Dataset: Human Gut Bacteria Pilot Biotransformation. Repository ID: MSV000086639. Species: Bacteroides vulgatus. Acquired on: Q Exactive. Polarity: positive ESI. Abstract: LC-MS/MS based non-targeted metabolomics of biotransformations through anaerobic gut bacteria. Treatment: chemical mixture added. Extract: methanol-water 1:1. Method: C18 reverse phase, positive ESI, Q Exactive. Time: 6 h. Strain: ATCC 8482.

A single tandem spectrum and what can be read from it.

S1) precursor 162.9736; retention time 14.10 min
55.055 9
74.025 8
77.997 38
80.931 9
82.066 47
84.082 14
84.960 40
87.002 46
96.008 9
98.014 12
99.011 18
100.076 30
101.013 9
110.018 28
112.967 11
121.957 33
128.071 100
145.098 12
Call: Unknown.
